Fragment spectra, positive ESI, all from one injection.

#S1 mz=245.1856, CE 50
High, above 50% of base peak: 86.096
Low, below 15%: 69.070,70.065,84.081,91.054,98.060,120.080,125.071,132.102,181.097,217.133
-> Tentatively H-Leu-Ile-OH, CCC(C)C(NC(=O)C(N)CC(C)C)C(=O)O or a related isomer (C12H24N2O3, [M+H]+). Estimated probability 0.57. It comes off at 4.7 min.
Annotated peaks: 86.096: C5H12N+ (loss of C7H13NO3); 84.081: C5H10N+ (loss of C7H15NO3); 70.065: C4H8N+ (loss of C8H17NO3); 69.070: C5H9+ (loss of C7H16N2O3)

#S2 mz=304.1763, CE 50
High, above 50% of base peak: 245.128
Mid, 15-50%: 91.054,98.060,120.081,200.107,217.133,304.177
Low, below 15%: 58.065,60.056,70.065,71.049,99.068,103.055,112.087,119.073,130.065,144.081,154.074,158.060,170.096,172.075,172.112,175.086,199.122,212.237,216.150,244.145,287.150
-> Likely N=C(N)NCCCC1NC(=O)C(Cc2ccccc2)NC1=O or a close isomer (C15H21N5O2, [M+H]+). Estimated probability 0.77. It comes off at 4.7 min.
Possible structures for C15H21N5O2 [M+H]+ (probability): N=C(N)NCCCC1NC(=O)C(Cc2ccccc2)NC1=O: 77%; not listed: 23%
Annotated peaks: 304.177: C15H22N5O2+ precursor; 287.150: C15H19N4O2+ (loss of NH3); 245.128: C14H17N2O2+ (loss of CH5N3); 244.145: C14H18N3O+ (loss of CH4N2O); 217.133: C13H17N2O+ (loss of C2H5N3O); 200.107: C13H14NO+ (loss of C2H8N4O); 175.086: C10H11N2O+ (loss of C5H11N3O); 172.112: C12H14N+ (loss of C3H8N4O2); 130.065: C9H8N+ (loss of C6H14N4O2); 120.081: C8H10N+ (loss of C7H12N4O2); 98.060: C5H8NO+; 91.054: C7H7+; 70.065: C4H8N+

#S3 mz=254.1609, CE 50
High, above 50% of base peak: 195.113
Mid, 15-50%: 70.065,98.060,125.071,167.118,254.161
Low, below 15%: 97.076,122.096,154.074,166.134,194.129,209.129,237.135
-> Tentatively Verpacamide A, NC(N)=NCCCC1NC(=O)C2CCCN2C1=O or a related isomer (C11H19N5O2, [M+H]+). Class: Carboxylic acids and derivatives. Estimated probability 0.59. It comes off at 4.7 min.
Possible structures for C11H19N5O2 [M+H]+ (probability): Verpacamide A, NC(N)=NCCCC1NC(=O)C2CCCN2C1=O: 59%; not listed: 41%
Annotated peaks: 254.161: C11H20N5O2+ precursor; 195.113: C10H15N2O2+ (loss of CH5N3); 194.129: C10H16N3O+ (loss of CH4N2O); 167.118: C9H15N2O+ (loss of C2H5N3O); 125.071: C6H9N2O+ (loss of C5H11N3O); 98.060: C5H8NO+ (loss of C6H12N4O); 70.065: C4H8N+ (loss of C7H12N4O2)

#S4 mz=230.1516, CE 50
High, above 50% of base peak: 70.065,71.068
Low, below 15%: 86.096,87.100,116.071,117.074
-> Low-mass fragments fit 116.071 C5H10NO2+, 86.096 C5H12N+, 70.065 C4H8N+. No formula scored well. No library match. The spectrum may be mixed. It comes off at 4.7 min.

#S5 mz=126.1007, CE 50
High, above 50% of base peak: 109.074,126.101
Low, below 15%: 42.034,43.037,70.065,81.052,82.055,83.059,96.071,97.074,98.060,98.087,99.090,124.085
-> Neutral losses: NH3 to 109.074, HCN to 99.090. No formula scored well. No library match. It comes off at 4.7 min.

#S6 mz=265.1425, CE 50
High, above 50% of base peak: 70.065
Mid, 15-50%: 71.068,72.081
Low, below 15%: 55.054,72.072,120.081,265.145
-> Low-mass fragments fit 120.081 C8H10N+, 72.081 C4H10N+, 70.065 C4H8N+. No formula scored well. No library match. It comes off at 4.7 min.

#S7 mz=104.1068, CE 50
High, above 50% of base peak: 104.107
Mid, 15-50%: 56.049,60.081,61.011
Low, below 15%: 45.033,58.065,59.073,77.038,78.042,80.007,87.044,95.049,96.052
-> Likely Choline, C[N+](C)(C)CCO (C5H14NO, [M]+). Estimated probability 0.85. It comes off at 4.7 min.
Possible structures for C5H14NO [M]+ (probability): Choline, C[N+](C)(C)CCO: 85%; not listed: 15%
Annotated peaks: 104.107: C5H14NO+ precursor; 60.081: C3H10N+ protonated trimethylamine; 58.065: C3H8N+ dimethyliminium; 56.049: C3H6N+ (loss of C2H8O); 45.033: C2H5O+ (loss of C3H9N)

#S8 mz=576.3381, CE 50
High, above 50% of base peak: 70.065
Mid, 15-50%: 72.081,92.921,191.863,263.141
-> Best ion formula, uncertain: C29H46N5O7+. This scan alone may not settle the call. Estimated probability 0.79. It comes off at 4.7 min.
Annotated peaks: 263.141: C17H17N3+•; 72.081: C4H10N+; 70.065: C4H8N+

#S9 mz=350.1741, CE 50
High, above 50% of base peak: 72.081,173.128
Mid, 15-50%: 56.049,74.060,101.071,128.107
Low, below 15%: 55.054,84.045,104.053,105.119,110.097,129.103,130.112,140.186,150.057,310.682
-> Tentatively Thr-Val-Met, CSCCC(NC(=O)C(NC(=O)C(N)C(C)O)C(C)C)C(=O)O or a related isomer (C14H27N3O5S, [M+H]+). Estimated probability 0.68. It comes off at 4.7 min.
Possible structures for C14H27N3O5S [M+H]+ (probability): Thr-Val-Met, CSCCC(NC(=O)C(NC(=O)C(N)C(C)O)C(C)C)C(=O)O: 68%; Val-Thr-Met, CSCCC(NC(=O)C(NC(=O)C(N)C(C)C)C(C)O)C(=O)O: 5%; not listed: 27%
Annotated peaks: 173.128: C8H17N2O2+ (loss of C6H11NO3S); 150.057: C5H12NO2S+; 129.103: C6H13N2O+; 128.107: C7H14NO+; 110.097: C7H12N+; 104.053: C4H10NS+; 101.071: C4H9N2O+; 84.045: C4H6NO+; 74.060: C3H8NO+; 72.081: C4H10N+; 56.049: C3H6N+; 55.054: C4H7+

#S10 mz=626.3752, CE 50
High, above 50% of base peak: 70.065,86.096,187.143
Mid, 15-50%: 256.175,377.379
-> Best ion formula, uncertain: C30H52N5O9+. Estimated probability 0.53. It comes off at 4.7 min.
Possible structures for C30H51N5O9 [M+H]+ (probability): CCCC(NC(=O)C1CCCN1C(=O)C(NC(=O)OCC(C)C)C(C)C)C(=O)C(=O)NCC(=O)NC(C(=O)OC)C(C)CC: 44%; not listed: 56%
Annotated peaks: 187.143: C9H19N2O2+; 86.096: C5H12N+; 70.065: C4H8N+

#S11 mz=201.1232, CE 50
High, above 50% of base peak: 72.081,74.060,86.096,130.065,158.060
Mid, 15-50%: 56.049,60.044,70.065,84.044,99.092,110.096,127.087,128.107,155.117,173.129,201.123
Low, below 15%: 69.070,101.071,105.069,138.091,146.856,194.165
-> Composition C9H17N2O3+; not identified further. This scan alone may not settle the call. Estimated probability 0.98. It comes off at 4.7 min.
Annotated peaks: 201.123: C9H17N2O3+ precursor; 173.129: C8H17N2O2+ (loss of CO); 155.117: C8H15N2O+ (loss of CH2O2); 138.091: C8H12NO+ (loss of CH5NO2); 130.065: C9H8N+ (loss of H9NO3); 128.107: C7H14NO+ (loss of C2H3NO2); 127.087: C6H11N2O+ (loss of C3H6O2); 110.096: C7H12N+ (loss of C2H5NO3); 105.069: C8H9+ (loss of CH8N2O3); 101.071: C4H9N2O+ (loss of C5H8O2); 99.092: C5H11N2+ (loss of C4H6O3); 86.096: C5H12N+ (loss of C4H5NO3); 84.044: C4H6NO+ (loss of C5H11NO2); 74.060: C3H8NO+ (loss of C6H9NO2); 72.081: C4H10N+ (loss of C5H7NO3); 70.065: C4H8N+ (loss of C5H9NO3); 69.070: C5H9+ (loss of C4H8N2O3); 60.044: C2H6NO+ (loss of C7H11NO2); 56.049: C3H6N+ (loss of C6H11NO3)

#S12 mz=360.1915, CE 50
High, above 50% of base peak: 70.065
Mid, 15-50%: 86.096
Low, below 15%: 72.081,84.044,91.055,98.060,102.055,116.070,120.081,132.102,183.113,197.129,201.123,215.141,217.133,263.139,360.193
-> Likely Pro-Pro-Phe, O=C(O)C(Cc1ccccc1)NC(=O)C1CCCN1C(=O)C1CCCN1 or a close isomer (C19H25N3O4, [M+H]+). Estimated probability 0.73. It comes off at 4.7 min.
Possible structures for C19H25N3O4 [M+H]+ (probability): Pro-Pro-Phe, O=C(O)C(Cc1ccccc1)NC(=O)C1CCCN1C(=O)C1CCCN1: 73%; not listed: 27%
Annotated peaks: 360.193: C19H26N3O4+ precursor; 263.139: C14H19N2O3+ (loss of C5H7NO); 217.133: C13H17N2O+ (loss of C6H9NO3); 120.081: C8H10N+; 116.070: C5H10NO2+; 86.096: C5H12N+; 72.081: C4H10N+; 70.065: C4H8N+

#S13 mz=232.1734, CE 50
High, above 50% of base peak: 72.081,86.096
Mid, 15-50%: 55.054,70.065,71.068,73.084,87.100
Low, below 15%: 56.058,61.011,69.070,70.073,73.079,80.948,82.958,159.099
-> Tentatively ValylIsoleucine, CCC(C)C(NC(=O)C(N)C(C)C)C(=O)O or a related isomer (C11H22N2O3, [M+H]+). What was isolated is the M+1 isotope of that ion. Estimated probability 0.51. It comes off at 4.7 min.

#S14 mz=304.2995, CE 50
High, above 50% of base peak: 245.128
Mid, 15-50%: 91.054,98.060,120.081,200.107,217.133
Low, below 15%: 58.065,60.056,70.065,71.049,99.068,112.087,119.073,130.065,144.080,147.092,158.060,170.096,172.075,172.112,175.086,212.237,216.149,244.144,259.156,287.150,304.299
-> Best ion formula, uncertain: C21H38N+. Much of the strong signal is not assigned to this ion. The spectrum may be mixed. It comes off at 4.7 min.

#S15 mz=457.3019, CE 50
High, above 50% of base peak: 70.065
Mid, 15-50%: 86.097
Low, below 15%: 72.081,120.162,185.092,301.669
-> Best ion formula, uncertain: C22H41N4O6+. Estimated probability 0.54. It comes off at 4.7 min.
Annotated peaks: 185.092: C8H13N2O3+; 86.097: C5H12N+; 72.081: C4H10N+; 70.065: C4H8N+

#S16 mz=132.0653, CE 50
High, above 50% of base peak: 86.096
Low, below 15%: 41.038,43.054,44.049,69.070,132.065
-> Best ion formula, uncertain: C5H10NO3+. Much of the strong signal is not assigned to this ion. The spectrum may be mixed. It comes off at 4.7 min.

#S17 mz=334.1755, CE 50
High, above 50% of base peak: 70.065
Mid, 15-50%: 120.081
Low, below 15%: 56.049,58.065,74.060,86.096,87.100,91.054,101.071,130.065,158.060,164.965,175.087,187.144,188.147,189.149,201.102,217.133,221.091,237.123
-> Tentatively Pro-Phe-Ala, CC(NC(=O)C(Cc1ccccc1)NC(=O)C1CCCN1)C(=O)O or a related isomer (C17H23N3O4, [M+H]+). Estimated probability 0.68. It comes off at 4.7 min.
Possible structures for C17H23N3O4 [M+H]+ (probability): Pro-Phe-Ala, CC(NC(=O)C(Cc1ccccc1)NC(=O)C1CCCN1)C(=O)O: 68%; not listed: 32%
Annotated peaks: 217.133: C13H17N2O+ (loss of C4H7NO3); 201.102: C12H13N2O+ (loss of C5H11NO3); 158.060: C10H8NO+ (loss of C7H16N2O3); 130.065: C9H8N+; 120.081: C8H10N+; 86.096: C5H12N+; 70.065: C4H8N+

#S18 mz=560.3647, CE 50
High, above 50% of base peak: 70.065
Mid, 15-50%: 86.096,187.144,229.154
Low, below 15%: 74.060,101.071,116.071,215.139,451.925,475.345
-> Best ion formula, uncertain: C26H50N5O8+. This ion alone may not settle the call. Estimated probability 0.63. It comes off at 4.7 min.
Annotated peaks: 229.154: C11H21N2O3+; 215.139: C10H19N2O3+; 187.144: C9H19N2O2+; 116.071: C5H10NO2+; 86.096: C5H12N+; 74.060: C3H8NO+; 70.065: C4H8N+

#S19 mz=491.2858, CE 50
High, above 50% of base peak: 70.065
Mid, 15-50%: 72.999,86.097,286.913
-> C25H39N4O6+; most likely C25H38N4O6 as [M+H]+. No structure assigned. This scan alone may not settle the call. Estimated probability 0.93. It comes off at 4.8 min.
Possible structures for C25H38N4O6 [M+H]+ (probability): CC(C)CC(NC(=O)C(N)C(C)C)C(=O)N1CCCC1C(=O)NC(Cc1ccc(O)cc1)C(=O)O (in silico): 7%; CCC(C)C(NC(=O)C(N)C(C)C)C(=O)N1CCCC1C(=O)NC(Cc1ccc(O)cc1)C(=O)O (in silico): 4%; not listed: 89%
Annotated peaks: 86.097: C5H12N+; 70.065: C4H8N+

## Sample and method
Sample origin: Escherichia coli
Instrument: Thermo Orbitrap Exploris 240
Strain: clinical isolate
Time: 2 h
Treatment: untreated growth control
Material: culture supernatant
Sample: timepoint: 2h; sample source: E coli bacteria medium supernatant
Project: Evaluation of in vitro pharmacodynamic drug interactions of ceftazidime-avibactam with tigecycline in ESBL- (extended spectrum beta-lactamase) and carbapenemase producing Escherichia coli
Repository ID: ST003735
